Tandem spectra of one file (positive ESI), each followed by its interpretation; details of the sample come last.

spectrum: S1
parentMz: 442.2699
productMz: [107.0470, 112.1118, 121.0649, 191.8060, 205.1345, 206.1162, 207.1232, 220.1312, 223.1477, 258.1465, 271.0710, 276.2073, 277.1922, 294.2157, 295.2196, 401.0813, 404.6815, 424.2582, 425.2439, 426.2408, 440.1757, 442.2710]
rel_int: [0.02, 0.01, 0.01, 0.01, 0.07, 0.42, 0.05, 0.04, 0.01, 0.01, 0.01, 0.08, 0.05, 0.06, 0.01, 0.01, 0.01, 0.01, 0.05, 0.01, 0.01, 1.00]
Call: Likely formula C25H35N3O4 ([M+H]+, ion C25H36N3O4+). Class: Phenols. Eluted at 135 s.
Candidates for C25H35N3O4 [M+H]+, with the chance of each: NCCCCN(CCCNC(=O)CCc1ccc(O)cc1)C(=O)CCc1ccc(O)cc1 (in silico), p=0.11 | O=C(CCc1ccc(O)cc1)NCCCCNCCCNC(=O)CCc1ccc(O)cc1 (in silico), p=0.05 | something else, p=0.84
Peak formulas, by exact mass: 442.2710: precursor | 425.2439: C25H33N2O4+ (loss of NH3) | 294.2157: C16H28N3O2+ | 277.1922: C16H25N2O2+ | 276.2073: C16H26N3O+ | 220.1312: C13H18NO2+ | 206.1162: C12H16NO2+ | 205.1345: C12H17N2O+

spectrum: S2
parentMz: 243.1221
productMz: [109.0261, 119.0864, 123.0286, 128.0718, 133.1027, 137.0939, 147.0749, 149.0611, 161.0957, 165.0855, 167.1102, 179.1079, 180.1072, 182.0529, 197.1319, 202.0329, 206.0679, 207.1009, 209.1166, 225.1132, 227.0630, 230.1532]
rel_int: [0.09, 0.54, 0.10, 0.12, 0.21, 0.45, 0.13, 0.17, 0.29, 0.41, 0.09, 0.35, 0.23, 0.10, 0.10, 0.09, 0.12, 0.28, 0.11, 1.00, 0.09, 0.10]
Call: The ion is C12H19O5+. Another ion of the same compound would help confirm this. Eluted at 136 s.

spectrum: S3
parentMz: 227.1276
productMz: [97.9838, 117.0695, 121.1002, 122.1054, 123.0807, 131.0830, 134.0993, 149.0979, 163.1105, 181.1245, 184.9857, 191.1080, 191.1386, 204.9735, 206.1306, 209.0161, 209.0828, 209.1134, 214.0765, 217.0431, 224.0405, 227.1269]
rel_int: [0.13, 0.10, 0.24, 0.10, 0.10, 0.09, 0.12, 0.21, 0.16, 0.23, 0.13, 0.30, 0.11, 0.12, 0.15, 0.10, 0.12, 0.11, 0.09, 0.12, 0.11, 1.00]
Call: The ion is C12H19O4+. Eluted at 138 s.

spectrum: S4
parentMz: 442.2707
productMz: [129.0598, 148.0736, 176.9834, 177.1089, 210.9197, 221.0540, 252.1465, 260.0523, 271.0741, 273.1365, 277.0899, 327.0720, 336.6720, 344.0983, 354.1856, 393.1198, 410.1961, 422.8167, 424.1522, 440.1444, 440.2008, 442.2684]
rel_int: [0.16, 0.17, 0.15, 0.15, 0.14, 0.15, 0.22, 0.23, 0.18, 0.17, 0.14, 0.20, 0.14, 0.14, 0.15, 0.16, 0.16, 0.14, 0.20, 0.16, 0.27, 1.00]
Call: The ion is C25H36N3O4+. A better scan would help confirm this. Much of the strong signal is not assigned to this ion. Eluted at 139 s.

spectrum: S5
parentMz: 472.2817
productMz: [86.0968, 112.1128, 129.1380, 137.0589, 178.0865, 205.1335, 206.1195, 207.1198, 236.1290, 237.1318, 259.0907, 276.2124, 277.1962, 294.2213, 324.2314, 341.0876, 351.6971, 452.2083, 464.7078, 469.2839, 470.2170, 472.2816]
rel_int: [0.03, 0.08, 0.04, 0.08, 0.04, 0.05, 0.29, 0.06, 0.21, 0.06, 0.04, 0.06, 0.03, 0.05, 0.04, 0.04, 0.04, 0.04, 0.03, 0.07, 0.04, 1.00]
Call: By mass alone: 129.1380 C7H17N2+, 112.1128 C7H14N+, 86.0968 C5H12N+. No confident formula. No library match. Eluted at 140 s.

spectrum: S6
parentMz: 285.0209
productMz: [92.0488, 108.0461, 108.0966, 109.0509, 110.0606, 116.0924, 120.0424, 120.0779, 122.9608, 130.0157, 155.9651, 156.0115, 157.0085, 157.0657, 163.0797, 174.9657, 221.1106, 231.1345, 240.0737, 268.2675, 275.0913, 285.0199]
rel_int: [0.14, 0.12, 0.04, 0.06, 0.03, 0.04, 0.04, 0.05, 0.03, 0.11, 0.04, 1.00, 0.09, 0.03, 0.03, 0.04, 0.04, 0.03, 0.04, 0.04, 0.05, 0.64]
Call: Likely Sulfachloropyridazine, Nc1ccc(S(=O)(=O)Nc2ccc(Cl)nn2)cc1 (C10H9ClN4O2S, [M+H]+). Class: Benzene and substituted derivatives. Eluted at 142 s.
Candidates for C10H9ClN4O2S [M+H]+, with the chance of each: Sulfachloropyridazine, Nc1ccc(S(=O)(=O)Nc2ccc(Cl)nn2)cc1, p=0.84 | Sulfaclozine, Nc1ccc(S(=O)(=O)Nc2cncc(Cl)n2)cc1, p=0.04 | something else, p=0.12
Peak formulas, by exact mass: 285.0199: precursor | 156.0115: C6H6NO2S+ | 130.0157: C4H5ClN3+ | 109.0509: C4H5N4+ | 92.0488: C6H6N+

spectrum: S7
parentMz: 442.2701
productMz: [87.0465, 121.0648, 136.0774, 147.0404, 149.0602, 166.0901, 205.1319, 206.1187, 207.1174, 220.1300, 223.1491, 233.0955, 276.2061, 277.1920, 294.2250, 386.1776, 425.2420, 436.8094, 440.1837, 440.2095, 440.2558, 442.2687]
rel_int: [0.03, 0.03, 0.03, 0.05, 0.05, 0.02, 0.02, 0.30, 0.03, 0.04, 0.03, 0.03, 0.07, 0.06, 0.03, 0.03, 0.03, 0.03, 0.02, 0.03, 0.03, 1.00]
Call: Tentative composition C25H36N3O4+. Eluted at 143 s.
Peak formulas, by exact mass: 442.2687: precursor | 425.2420: C25H33N2O4+ (loss of NH3) | 277.1920: C16H25N2O2+ | 276.2061: C16H26N3O+ | 233.0955: C17H13O+ | 223.1491: C17H19+ | 220.1300: C8H18N3O4+ | 207.1174: C16H15+ | 206.1187: C12H16NO2+ | 205.1319: C12H17N2O+ | 149.0602: C9H9O2+ | 147.0404: C4H7N2O4+ | 121.0648: C8H9O+

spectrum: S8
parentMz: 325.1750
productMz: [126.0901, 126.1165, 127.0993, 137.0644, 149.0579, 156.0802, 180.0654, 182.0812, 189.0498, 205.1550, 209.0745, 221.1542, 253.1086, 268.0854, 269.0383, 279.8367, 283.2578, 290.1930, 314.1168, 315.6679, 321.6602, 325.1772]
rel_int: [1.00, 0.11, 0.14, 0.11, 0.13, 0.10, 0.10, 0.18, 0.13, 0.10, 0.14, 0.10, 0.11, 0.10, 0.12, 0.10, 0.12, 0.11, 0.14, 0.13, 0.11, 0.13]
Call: Tentative composition C16H25N2O5+. This spectrum alone may not be enough to confirm it. Eluted at 147 s.
Peak formulas, by exact mass: 325.1772: precursor | 221.1542: C14H21O2+ | 205.1550: C9H21N2O3+ | 189.0498: C6H9N2O5+ | 182.0812: C9H12NO3+ | 180.0654: C9H10NO3+ | 156.0802: C11H10N+ | 126.0901: C7H12NO+

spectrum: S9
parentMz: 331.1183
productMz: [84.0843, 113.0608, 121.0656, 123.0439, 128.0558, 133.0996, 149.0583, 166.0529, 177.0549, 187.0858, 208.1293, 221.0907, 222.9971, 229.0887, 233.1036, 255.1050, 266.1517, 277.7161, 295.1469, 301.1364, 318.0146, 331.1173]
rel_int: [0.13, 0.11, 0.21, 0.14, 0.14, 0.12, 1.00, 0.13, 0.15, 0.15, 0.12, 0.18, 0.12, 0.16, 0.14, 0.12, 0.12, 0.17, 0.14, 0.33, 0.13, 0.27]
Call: Tentative composition C18H19O6+. Much of the strong signal is not assigned to this ion. Eluted at 148 s.

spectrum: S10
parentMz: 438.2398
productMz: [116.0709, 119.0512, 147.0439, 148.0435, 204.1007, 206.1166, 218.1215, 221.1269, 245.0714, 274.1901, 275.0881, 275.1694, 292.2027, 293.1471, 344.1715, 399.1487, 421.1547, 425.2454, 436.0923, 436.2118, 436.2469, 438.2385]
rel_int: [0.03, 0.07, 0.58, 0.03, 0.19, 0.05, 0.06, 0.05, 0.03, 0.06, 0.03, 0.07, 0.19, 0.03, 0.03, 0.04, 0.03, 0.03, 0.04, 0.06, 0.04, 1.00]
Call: Likely Dicoumaroyl Spermidine, O=C(C=Cc1ccc(O)cc1)NCCCCNCCCNC(=O)C=Cc1ccc(O)cc1 (C25H31N3O4, [M+H]+). Eluted at 149 s.
Candidates for C25H31N3O4 [M+H]+, with the chance of each: Dicoumaroyl Spermidine, O=C(C=Cc1ccc(O)cc1)NCCCCNCCCNC(=O)C=Cc1ccc(O)cc1, p=0.79 | something else, p=0.21
Peak formulas, by exact mass: 438.2385: precursor | 293.1471: C15H21N2O4+ | 274.1901: C16H24N3O+ | 221.1269: C12H17N2O2+ | 206.1166: C12H16NO2+ | 204.1007: C12H14NO2+ | 147.0439: C9H7O2+ coumaroyl acylium | 116.0709: C5H10NO2+

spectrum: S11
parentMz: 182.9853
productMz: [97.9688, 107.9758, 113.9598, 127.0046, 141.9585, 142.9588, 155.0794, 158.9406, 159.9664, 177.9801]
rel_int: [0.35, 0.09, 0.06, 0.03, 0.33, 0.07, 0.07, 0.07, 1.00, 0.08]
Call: Reads as inorganic or metal-containing ion. Eluted at 152 s.

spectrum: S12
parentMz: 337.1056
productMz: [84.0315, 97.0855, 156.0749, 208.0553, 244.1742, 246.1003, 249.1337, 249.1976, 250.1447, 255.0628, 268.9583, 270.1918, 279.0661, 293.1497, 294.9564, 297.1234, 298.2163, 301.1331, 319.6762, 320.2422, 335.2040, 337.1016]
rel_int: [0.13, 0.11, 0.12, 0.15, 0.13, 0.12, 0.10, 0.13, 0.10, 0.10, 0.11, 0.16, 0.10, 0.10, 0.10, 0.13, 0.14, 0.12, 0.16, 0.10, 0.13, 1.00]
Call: Tentative composition C18H18NaO5+. Another ion of the same compound would help confirm this. Eluted at 157 s.

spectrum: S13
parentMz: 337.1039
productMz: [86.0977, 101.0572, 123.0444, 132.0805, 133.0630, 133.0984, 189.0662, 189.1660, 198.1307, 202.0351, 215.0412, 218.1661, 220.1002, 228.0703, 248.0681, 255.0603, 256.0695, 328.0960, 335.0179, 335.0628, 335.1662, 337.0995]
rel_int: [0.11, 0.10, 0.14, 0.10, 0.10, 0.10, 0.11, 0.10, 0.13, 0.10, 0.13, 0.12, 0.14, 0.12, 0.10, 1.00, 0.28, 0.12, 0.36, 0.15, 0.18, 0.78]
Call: By mass alone: 132.0805 C9H10N+. No confident formula. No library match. Eluted at 159 s.

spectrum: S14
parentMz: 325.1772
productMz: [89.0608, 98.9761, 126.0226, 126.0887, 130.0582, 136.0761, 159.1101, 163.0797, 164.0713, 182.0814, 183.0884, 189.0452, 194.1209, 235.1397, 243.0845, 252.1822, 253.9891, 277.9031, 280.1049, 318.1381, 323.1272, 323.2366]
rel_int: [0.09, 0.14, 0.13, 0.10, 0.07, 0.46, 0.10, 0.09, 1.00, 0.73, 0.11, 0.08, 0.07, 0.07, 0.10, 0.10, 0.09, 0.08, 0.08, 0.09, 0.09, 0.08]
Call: Likely formula C16H24N2O5 ([M+H]+, ion C16H25N2O5+). A better scan would help confirm this. Eluted at 159 s.
Peak formulas, by exact mass: 182.0814: C9H12NO3+ | 164.0713: C9H10NO2+ | 136.0761: C8H10NO+ | 89.0608: C4H9O2+

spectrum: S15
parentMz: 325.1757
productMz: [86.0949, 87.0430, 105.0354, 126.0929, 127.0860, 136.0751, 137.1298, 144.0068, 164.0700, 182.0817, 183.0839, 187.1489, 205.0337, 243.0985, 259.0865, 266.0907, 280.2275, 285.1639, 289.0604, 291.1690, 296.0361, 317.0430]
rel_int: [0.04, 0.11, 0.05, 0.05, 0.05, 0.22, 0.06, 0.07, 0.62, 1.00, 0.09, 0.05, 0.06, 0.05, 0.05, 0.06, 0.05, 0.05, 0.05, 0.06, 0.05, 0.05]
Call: Likely formula C16H24N2O5 ([M+H]+, ion C16H25N2O5+). A better scan would help confirm this. Eluted at 160 s.
Peak formulas, by exact mass: 243.0985: C10H15N2O5+ (loss of C6H10) | 187.1489: C14H19+ | 182.0817: C9H12NO3+ | 164.0700: C9H10NO2+ | 136.0751: C8H10NO+ | 127.0860: C6H11N2O+ | 87.0430: C4H7O2+

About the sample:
Organism or sample type: Mus musculus
Mass spectrometer: maXis
Material: feces
Study: CalTech murine model autism study
